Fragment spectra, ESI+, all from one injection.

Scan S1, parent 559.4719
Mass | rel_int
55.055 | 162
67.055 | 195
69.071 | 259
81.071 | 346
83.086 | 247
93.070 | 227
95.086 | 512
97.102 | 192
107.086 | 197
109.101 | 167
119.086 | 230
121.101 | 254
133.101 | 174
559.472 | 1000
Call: Tentative composition C36H63O4+. Another ion of the same compound would help confirm this. Confidence 0.87. Eluted at 529 s.
Peak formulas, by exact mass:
559.472: C36H63O4+ precursor
133.101: C10H13+
121.101: C9H13+
119.086: C9H11+
109.101: C8H13+
107.086: C8H11+
97.102: C7H13+
95.086: C7H11+
93.070: C7H9+
83.086: C6H11+
81.071: C6H9+
69.071: C5H9+
67.055: C5H7+
55.055: C4H7+

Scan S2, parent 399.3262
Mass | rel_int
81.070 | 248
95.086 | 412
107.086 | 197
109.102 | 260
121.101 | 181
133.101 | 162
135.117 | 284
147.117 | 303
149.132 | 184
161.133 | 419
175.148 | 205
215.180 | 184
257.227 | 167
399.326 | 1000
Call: C27H43O2+; most likely C27H46O4 as [M+H-2H2O]+. No structure assigned. Likely class: Steroids and steroid derivatives. Confidence 0.75. Eluted at 452 s.
Peak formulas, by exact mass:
399.326: C27H43O2+ precursor
257.227: C19H29+ (loss of C8H14O2)
215.180: C16H23+ (loss of C11H20O2)
175.148: C13H19+
161.133: C12H17+
149.132: C11H17+
147.117: C11H15+
135.117: C10H15+
133.101: C10H13+
121.101: C9H13+
109.102: C8H13+
107.086: C8H11+
95.086: C7H11+
81.070: C6H9+
Structure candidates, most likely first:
3beta,7beta-Dihydroxy-5beta-cholestan-26-oic acid, CC(CCCC(C)C1CCC2C3C(O)CC4CC(O)CCC4(C)C3CCC12C)C(=O)O as [M+H-2H2O]+: 0.21
3-hydroxy-5-cholestenoic acid, CC(CCCC(C)C1CCC2C3CC=C4CC(O)CCC4(C)C3CCC12C)C(=O)O as [M+H-H2O]+: 0.20
not listed: 0.59

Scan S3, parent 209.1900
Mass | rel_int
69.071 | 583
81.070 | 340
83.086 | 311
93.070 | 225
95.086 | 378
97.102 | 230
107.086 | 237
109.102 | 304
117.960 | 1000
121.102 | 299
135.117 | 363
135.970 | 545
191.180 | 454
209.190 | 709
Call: Ion formula C14H25O+; adduct and structure open. Confidence 1.00. Eluted at 500 s.
Peak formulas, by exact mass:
209.190: C14H25O+ precursor
191.180: C14H23+ (loss of H2O)
135.117: C10H15+ (loss of C4H10O)
121.102: C9H13+ (loss of C5H12O)
109.102: C8H13+ (loss of C6H12O)
107.086: C8H11+ (loss of C6H14O)
97.102: C7H13+ (loss of C7H12O)
95.086: C7H11+ (loss of C7H14O)
93.070: C7H9+ (loss of C7H16O)
83.086: C6H11+ (loss of C8H14O)
81.070: C6H9+ (loss of C8H16O)
69.071: C5H9+ (loss of C9H16O)

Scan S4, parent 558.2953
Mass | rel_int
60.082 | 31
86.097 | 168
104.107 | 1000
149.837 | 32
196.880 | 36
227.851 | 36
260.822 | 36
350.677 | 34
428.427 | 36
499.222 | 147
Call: Tentatively the lipid LPC 18:2 (C26H50NO7P, [M+K]+). Confidence 0.58. Eluted at 362 s.
Peak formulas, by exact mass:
104.107: C5H14NO+
86.097: C5H12N+

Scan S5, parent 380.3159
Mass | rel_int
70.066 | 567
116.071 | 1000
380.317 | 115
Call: Tentatively the lipid FA 18:2 amide of valine (C23H41NO3, [M+H]+). Confidence 0.59. Eluted at 479 s.
Peak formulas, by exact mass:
380.317: C23H42NO3+ precursor
116.071: C5H10NO2+
70.066: C4H8N+

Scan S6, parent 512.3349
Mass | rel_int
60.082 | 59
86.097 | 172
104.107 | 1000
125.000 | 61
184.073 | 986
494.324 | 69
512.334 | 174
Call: Tentatively the lipid LPC 16:0;O (C24H50NO8P, [M+H]+). Confidence 0.99. Eluted at 287 s.
Peak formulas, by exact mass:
512.334: C24H51NO8P+ precursor
494.324: C24H49NO7P+ (loss of H2O)
184.073: C5H15NO4P+
125.000: C2H6O4P+
104.107: C5H14NO+
86.097: C5H12N+
60.082: C3H10N+

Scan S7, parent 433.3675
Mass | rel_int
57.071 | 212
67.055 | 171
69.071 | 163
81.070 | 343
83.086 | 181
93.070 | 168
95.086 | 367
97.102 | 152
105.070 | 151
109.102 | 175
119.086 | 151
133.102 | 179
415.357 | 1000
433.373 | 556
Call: Low-mass fragments fit 133.102 C10H13+, 119.086 C9H11+, 109.102 C8H13+, 105.070 C8H9+, 97.102 C7H13+, 95.086 C7H11+, 93.070 C7H9+, 83.086 C6H11+, 81.070 C6H9+. Eluted at 494 s.

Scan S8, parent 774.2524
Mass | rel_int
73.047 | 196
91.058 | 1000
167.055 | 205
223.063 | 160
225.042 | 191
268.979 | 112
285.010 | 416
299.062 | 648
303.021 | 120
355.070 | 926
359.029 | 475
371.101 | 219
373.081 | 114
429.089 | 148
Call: Likely siloxane background ion. Confidence 0.95. Eluted at 537 s.

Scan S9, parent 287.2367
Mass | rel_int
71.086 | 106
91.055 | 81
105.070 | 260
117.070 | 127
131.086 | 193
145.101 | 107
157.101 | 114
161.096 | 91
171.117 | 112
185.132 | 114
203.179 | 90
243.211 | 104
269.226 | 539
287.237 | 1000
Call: C20H31O+; most likely C20H32O2 as [M+H-H2O]+. No structure assigned. Confidence 0.86. Eluted at 467 s.
Peak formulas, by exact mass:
287.237: C20H31O+ precursor
269.226: C20H29+ (loss of H2O)
243.211: C18H27+ (loss of C2H4O)
185.132: C14H17+ (loss of C6H14O)
171.117: C13H15+ (loss of C7H16O)
161.096: C11H13O+ (loss of C9H18)
157.101: C12H13+ (loss of C8H18O)
145.101: C11H13+ (loss of C9H18O)
131.086: C10H11+ (loss of C10H20O)
117.070: C9H9+ (loss of C11H22O)
105.070: C8H9+ (loss of C12H22O)
91.055: C7H7+ (loss of C13H24O)
71.086: C5H11+

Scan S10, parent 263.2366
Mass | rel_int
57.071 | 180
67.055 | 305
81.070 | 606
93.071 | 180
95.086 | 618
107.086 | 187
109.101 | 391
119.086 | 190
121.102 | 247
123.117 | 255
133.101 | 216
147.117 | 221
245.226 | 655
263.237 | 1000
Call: Ion formula C18H31O+; adduct and structure open. Confidence 1.00. Eluted at 545 s.
Peak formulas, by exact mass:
263.237: C18H31O+ precursor
245.226: C18H29+ (loss of H2O)
147.117: C11H15+ (loss of C7H16O)
133.101: C10H13+ (loss of C8H18O)
123.117: C9H15+ (loss of C9H16O)
121.102: C9H13+ (loss of C9H18O)
119.086: C9H11+ (loss of C9H20O)
109.101: C8H13+ (loss of C10H18O)
107.086: C8H11+ (loss of C10H20O)
95.086: C7H11+ (loss of C11H20O)
93.071: C7H9+ (loss of C11H22O)
81.070: C6H9+ (loss of C12H22O)
67.055: C5H7+ (loss of C13H24O)
57.071: C4H9+

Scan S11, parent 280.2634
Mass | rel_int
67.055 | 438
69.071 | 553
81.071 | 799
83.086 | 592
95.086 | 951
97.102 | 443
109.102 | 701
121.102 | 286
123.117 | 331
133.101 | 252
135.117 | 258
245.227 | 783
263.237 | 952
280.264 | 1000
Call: Tentatively the lipid FA 18:2 amide (C18H33NO, [M+H]+). Confidence 0.51. Eluted at 438 s.
Peak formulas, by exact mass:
280.264: C18H34NO+ precursor
263.237: C18H31O+ (loss of NH3)
245.227: C18H29+ (loss of H2O + NH3)
135.117: C10H15+ (loss of C8H19NO)
133.101: C10H13+ (loss of C8H21NO)
123.117: C9H15+ (loss of C9H19NO)
121.102: C9H13+ (loss of C9H21NO)
109.102: C8H13+ (loss of C10H21NO)
97.102: C7H13+ (loss of C11H21NO)
95.086: C7H11+ (loss of C11H23NO)
83.086: C6H11+ (loss of C12H23NO)
81.071: C6H9+ (loss of C12H25NO)
69.071: C5H9+
67.055: C5H7+

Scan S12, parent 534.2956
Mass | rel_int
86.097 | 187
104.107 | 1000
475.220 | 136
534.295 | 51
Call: Likely the lipid LPC 16:0 (C24H50NO7P, [M+K]+). Confidence 0.82. Eluted at 372 s.
Peak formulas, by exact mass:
534.295: C24H50KNO7P+ precursor
104.107: C5H14NO+
86.097: C5H12N+

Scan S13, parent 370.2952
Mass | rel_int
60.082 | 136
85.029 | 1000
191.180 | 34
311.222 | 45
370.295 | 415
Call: C21H40NO4+; most likely C21H40NO4 as [M]+. No structure assigned. Confidence 0.89. Eluted at 339 s.
Peak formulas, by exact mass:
370.295: C21H40NO4+ precursor
311.222: C18H31O4+ (loss of C3H9N)
85.029: C4H5O2+
60.082: C3H10N+

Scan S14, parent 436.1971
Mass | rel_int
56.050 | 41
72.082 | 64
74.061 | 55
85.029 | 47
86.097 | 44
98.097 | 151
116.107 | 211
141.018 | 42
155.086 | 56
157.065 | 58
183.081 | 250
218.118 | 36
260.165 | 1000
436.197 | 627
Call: [M+H]+ of C22H29NO8; probably Propranolol glucuronide, CC(C)NCC(COc1cccc2ccccc12)OC1OC(C(=O)O)C(O)C(O)C1O or a near isomer. Confidence 0.73. Eluted at 202 s.
Peak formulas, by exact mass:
436.197: C22H30NO8+ precursor
260.165: C16H22NO2+ (loss of C6H8O6)
183.081: C13H11O+
157.065: C11H9O+
155.086: C12H11+
141.018: C6H5O4+
116.107: C6H14NO+
98.097: C6H12N+
86.097: C5H12N+
85.029: C4H5O2+
74.061: C3H8NO+
72.082: C4H10N+
56.050: C3H6N+
Structure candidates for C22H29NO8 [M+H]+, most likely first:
Propranolol glucuronide, CC(C)NCC(COc1cccc2ccccc12)OC1OC(C(=O)O)C(O)C(O)C1O: 0.73
CC(C)N(CC(O)COc1cccc2ccccc12)C1OC(C(=O)O)C(O)C(O)C1O (in silico): 0.03
not listed: 0.24

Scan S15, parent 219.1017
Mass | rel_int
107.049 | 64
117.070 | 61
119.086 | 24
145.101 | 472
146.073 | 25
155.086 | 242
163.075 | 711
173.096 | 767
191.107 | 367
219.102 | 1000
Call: Ion formula C13H15O3+; adduct and structure open. Likely class: Phenylpropanoic acids. Confidence 1.00. Eluted at 230 s.
Peak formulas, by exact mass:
219.102: C13H15O3+ precursor
191.107: C12H15O2+ (loss of CO)
173.096: C12H13O+ (loss of CH2O2)
163.075: C10H11O2+ (loss of C3H4O)
155.086: C12H11+ (loss of CH2O2 + H2O)
145.101: C11H13+ (loss of C2H2O3)
117.070: C9H9+ (loss of C4H6O3)
107.049: C7H7O+ (loss of C6H8O2)
Structure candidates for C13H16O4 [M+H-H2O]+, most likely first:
Ibuprofen carboxy acid, CC(Cc1ccc(C(C)C(=O)O)cc1)C(=O)O: 0.30
not listed: 0.70

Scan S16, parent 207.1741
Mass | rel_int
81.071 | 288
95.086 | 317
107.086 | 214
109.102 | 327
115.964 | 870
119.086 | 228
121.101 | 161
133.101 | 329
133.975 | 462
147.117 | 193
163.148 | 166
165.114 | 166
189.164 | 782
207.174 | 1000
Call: C14H23O+; most likely C14H22O as [M+H]+. No structure assigned. Confidence 0.88. Eluted at 471 s.
Peak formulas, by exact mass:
207.174: C14H23O+ precursor
189.164: C14H21+ (loss of H2O)
163.148: C12H19+ (loss of C2H4O)
147.117: C11H15+ (loss of C3H8O)
133.101: C10H13+ (loss of C4H10O)
121.101: C9H13+ (loss of C5H10O)
119.086: C9H11+ (loss of C5H12O)
109.102: C8H13+ (loss of C6H10O)
107.086: C8H11+ (loss of C6H12O)
95.086: C7H11+ (loss of C7H12O)
81.071: C6H9+ (loss of C8H14O)

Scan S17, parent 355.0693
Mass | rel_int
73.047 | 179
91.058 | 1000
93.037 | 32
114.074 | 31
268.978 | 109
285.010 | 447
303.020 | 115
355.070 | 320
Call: Likely siloxane background ion. Confidence 0.95. Eluted at 545 s.

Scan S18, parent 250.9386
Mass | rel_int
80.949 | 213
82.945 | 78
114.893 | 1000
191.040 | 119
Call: Likely inorganic or metal-containing ion. Confidence 0.80. Eluted at 16 s.

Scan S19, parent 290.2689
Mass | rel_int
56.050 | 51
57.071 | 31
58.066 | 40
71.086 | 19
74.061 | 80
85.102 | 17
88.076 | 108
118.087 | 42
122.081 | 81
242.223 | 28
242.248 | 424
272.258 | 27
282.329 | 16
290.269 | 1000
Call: C16H36NO3+; most likely C16H35NO3 as [M+H]+. No structure assigned. Confidence 0.89. Eluted at 305 s.
Peak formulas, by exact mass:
290.269: C16H36NO3+ precursor
272.258: C16H34NO2+ (loss of H2O)
242.248: C15H32NO+ (loss of CH4O2)
122.081: C4H12NO3+ (loss of C12H24)
118.087: C5H12NO2+ (loss of C11H24O)
88.076: C4H10NO+
74.061: C3H8NO+
71.086: C5H11+
58.066: C3H8N+
57.071: C4H9+
56.050: C3H6N+
Structure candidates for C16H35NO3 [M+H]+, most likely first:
N,N-bis(2-hydroxyethyl)dodecan-1-amine oxide, CCCCCCCCCCCC[N+]([O-])(CCO)CCO: 0.49
not listed: 0.51

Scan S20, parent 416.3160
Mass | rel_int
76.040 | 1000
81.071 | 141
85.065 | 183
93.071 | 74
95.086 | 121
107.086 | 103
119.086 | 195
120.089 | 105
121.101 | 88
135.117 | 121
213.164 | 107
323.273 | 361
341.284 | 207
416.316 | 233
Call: [M+H-H2O]+ of C26H43NO4, probably Glycolithocholic acid, CC(CCC(=O)NCC(=O)O)C1CCC2C3CCC4CC(O)CCC4(C)C3CCC12C. Confidence 0.79. Eluted at 462 s.
Peak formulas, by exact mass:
416.316: C26H42NO3+ precursor
341.284: C24H37O+ (loss of C2H5NO2)
213.164: C16H21+
135.117: C10H15+
121.101: C9H13+
119.086: C9H11+
107.086: C8H11+
95.086: C7H11+
93.071: C7H9+
85.065: C5H9O+
81.071: C6H9+
76.040: C2H6NO2+
Structure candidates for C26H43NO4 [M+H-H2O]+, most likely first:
Glycolithocholic acid, CC(CCC(=O)NCC(=O)O)C1CCC2C3CCC4CC(O)CCC4(C)C3CCC12C: 0.79
not listed: 0.21

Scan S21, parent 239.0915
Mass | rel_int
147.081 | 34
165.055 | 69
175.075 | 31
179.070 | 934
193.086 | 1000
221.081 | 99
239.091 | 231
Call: C12H15O5+; most likely C12H14O5 as [M+H]+. No structure assigned. Confidence 0.80. Eluted at 181 s.
Peak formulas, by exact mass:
239.091: C12H15O5+ precursor
221.081: C12H13O4+ (loss of H2O)
193.086: C11H13O3+ (loss of CH2O2)
179.070: C10H11O3+ (loss of C2H4O2)
165.055: C9H9O3+ (loss of C3H6O2)
Structure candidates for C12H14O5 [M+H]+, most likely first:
3-carboxy-4-methyl-5-propylene-2-furanpropanoic acid, CC=Cc1oc(CCC(=O)O)c(C(=O)O)c1C: 0.37
3,4-dimethyl-5-carboxyethyl-2-furanacrylic acid, Cc1c(C=CC(=O)O)oc(CCC(=O)O)c1C: 0.05
not listed: 0.58

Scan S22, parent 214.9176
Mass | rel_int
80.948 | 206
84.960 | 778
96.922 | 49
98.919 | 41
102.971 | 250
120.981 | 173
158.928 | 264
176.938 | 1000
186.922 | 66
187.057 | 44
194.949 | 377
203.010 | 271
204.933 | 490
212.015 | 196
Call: Likely inorganic or metal-containing ion. Confidence 0.80. Eluted at 15 s.

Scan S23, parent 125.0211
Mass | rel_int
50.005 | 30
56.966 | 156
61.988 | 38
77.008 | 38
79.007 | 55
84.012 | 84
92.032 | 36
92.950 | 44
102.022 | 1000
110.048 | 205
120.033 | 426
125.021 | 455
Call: Tentative composition C4H6NaO3+. Possibly formed in the source. Much of the strong signal is not assigned to this ion. Eluted at 18 s.

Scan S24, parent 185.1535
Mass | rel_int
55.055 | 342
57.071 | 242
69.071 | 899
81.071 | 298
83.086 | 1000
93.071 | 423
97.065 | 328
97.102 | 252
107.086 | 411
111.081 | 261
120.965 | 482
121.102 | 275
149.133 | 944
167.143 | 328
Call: [M+H]+ of C11H20O2; probably delta-Undecalactone, CCCCCCC1CCCC(=O)O1 or a near isomer. Confidence 0.79. Eluted at 500 s.
Peak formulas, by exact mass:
167.143: C11H19O+ (loss of H2O)
149.133: C11H17+ (loss of 2 H2O)
121.102: C9H13+ (loss of C2H8O2)
111.081: C7H11O+ (loss of C4H10O)
107.086: C8H11+ (loss of C3H10O2)
97.102: C7H13+ (loss of C4H8O2)
97.065: C6H9O+ (loss of C5H12O)
93.071: C7H9+ (loss of C4H12O2)
83.086: C6H11+ (loss of C5H10O2)
81.071: C6H9+ (loss of C5H12O2)
69.071: C5H9+ (loss of C6H12O2)
57.071: C4H9+ (loss of C7H12O2)
55.055: C4H7+ (loss of C7H14O2)
Structure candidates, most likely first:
delta-Undecalactone, CCCCCCC1CCCC(=O)O1 as [M+H]+: 0.31
11-hydroxyundecanoic acid, O=C(O)CCCCCCCCCCO as [M+H-H2O]+: 0.06
CCCCCCC1(C)CCC(=O)O1 as [M+H]+: 0.04
not listed: 0.59

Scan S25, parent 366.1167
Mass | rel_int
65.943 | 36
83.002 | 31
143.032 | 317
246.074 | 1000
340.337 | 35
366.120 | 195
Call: C15H21NNaO8+; most likely C15H21NO8 as [M+Na]+. No structure assigned. Another ion of the same compound would help confirm this. Confidence 0.89. Eluted at 28 s.
Peak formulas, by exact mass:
366.120: C15H21NNaO8+ precursor
246.074: C11H13NNaO4+ (loss of C4H8O4)
143.032: C4H8NaO4+

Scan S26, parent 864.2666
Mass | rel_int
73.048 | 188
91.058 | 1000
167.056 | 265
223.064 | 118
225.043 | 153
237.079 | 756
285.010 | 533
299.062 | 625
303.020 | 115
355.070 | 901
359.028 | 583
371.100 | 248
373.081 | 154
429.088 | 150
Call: Likely siloxane background ion. Confidence 0.95. Eluted at 539 s.

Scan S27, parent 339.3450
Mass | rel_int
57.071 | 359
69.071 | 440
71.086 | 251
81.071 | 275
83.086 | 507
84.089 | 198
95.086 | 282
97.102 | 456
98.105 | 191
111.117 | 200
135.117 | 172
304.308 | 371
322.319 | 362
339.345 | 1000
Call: Tentatively the lipid FA 22:1 amide (C22H43NO, [M+H]+). The selected precursor is its M+1 isotope peak. Confidence 0.91. Eluted at 550 s.

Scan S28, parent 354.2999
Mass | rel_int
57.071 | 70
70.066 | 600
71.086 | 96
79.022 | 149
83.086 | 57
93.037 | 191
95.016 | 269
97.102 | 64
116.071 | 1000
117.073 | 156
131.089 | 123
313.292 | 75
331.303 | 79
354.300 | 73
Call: [M+H]+ of C21H39NO3; a weak lead is N-Palmitoyl proline, CCCCCCCCCCCCCCCC(=O)N1CCCC1C(=O)O or something close to it. Confidence 0.59. Eluted at 469 s.
Peak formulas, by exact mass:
354.300: C21H40NO3+ precursor
116.071: C5H10NO2+
97.102: C7H13+
83.086: C6H11+
71.086: C5H11+
70.066: C4H8N+
57.071: C4H9+
Structure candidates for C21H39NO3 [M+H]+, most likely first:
N-Palmitoyl proline, CCCCCCCCCCCCCCCC(=O)N1CCCC1C(=O)O: 0.59
not listed: 0.41

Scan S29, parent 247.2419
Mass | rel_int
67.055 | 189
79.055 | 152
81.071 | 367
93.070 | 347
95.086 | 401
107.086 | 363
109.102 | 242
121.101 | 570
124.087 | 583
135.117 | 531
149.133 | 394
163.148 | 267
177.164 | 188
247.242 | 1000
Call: Ion formula C18H31+; adduct and structure open. Confidence 1.00. Eluted at 498 s.
Peak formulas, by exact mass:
247.242: C18H31+ precursor
177.164: C13H21+ (loss of C5H10)
163.148: C12H19+ (loss of C6H12)
149.133: C11H17+ (loss of C7H14)
135.117: C10H15+ (loss of C8H16)
121.101: C9H13+ (loss of C9H18)
109.102: C8H13+ (loss of C10H18)
107.086: C8H11+ (loss of C10H20)
95.086: C7H11+ (loss of C11H20)
93.070: C7H9+ (loss of C11H22)
81.071: C6H9+ (loss of C12H22)
79.055: C6H7+ (loss of C12H24)
67.055: C5H7+ (loss of C13H24)

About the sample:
Sample origin: Homo sapiens
Instrument: Q Exactive
Material: blood plasma
Clinical group: Alzheimer's disease or chronic illness
Extract: methanol-water (4:1)
Method: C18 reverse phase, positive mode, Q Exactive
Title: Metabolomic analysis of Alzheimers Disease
